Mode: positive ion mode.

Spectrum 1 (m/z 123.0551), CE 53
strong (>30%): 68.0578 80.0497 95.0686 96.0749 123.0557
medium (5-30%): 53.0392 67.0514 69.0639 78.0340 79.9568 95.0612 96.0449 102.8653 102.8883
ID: Composition C6H7N2O+; not identified further. The spectrum may be mixed. Retention time: 890 s.

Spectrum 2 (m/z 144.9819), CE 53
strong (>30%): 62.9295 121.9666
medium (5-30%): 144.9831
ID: Reads as inorganic or metal-containing ion. Estimated probability 0.80. Retention time: 893 s.

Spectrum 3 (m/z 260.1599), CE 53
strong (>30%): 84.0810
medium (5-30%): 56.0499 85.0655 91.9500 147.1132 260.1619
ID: Ion formula probably C11H22N3O4+. Class: Carboxylic acids and derivatives. Estimated probability 0.81. Retention time: 890 s.
Chance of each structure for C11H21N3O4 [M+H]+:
CC(=O)NCCC(=O)NC(CCCCN)C(=O)O (in silico) 9%
KHP dipeptide, NCCCCC(N)C(=O)N1CC(O)CC1C(=O)O 9%
none of these 82%
Fragment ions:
m/z 260.1619 C11H22N3O4+ precursor
m/z 147.1132 C6H15N2O2+
m/z 85.0655 C5H9O+
m/z 84.0810 C5H10N+
m/z 56.0499 C3H6N+

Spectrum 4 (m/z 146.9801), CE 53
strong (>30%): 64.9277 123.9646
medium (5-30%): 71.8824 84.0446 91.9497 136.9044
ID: Reads as inorganic or metal-containing ion. Estimated probability 0.80. Retention time: 890 s.

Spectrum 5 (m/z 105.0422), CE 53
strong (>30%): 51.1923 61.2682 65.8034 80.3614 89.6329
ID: Composition C4H6N2Na+; not identified further. Another ion of the same compound would help confirm this. Much of the strong signal is not assigned to this ion. Retention time: 893 s.

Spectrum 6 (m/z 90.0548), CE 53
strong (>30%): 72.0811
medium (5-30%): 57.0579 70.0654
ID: Composition C3H8NO2+; not identified further. Much of the strong signal is not assigned to this ion. Retention time: 893 s.

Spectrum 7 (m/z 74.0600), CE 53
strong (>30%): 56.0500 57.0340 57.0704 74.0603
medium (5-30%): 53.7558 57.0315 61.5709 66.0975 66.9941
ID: Likely formula C3H7NO ([M+H]+, ion C3H8NO+). A better scan would help confirm this. Estimated probability 0.92. The spectrum may be mixed. Retention time: 890 s.
Chance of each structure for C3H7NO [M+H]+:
Aminoacetone, CC(=O)CN 31%
3-Aminopropanal, NCCC=O 5%
Alaninal, CC(N)C=O 4%
none of these 60%
Fragment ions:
m/z 74.0603 C3H8NO+ precursor
m/z 57.0340 C3H5O+ (NH3 lost)
m/z 56.0500 C3H6N+ (H2O lost)

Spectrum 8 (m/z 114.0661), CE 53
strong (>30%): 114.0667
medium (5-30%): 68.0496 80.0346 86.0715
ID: Composition C4H8N3O+; not identified further. Retention time: 890 s.

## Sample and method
Sample origin: Rattus norvegicus
Mass spectrometer: Thermo Q Exactive Orbitrap
Treatment: vehicle (saline)
Health: control (group housed)
Time: 3 weeks treatment
Material: serum
This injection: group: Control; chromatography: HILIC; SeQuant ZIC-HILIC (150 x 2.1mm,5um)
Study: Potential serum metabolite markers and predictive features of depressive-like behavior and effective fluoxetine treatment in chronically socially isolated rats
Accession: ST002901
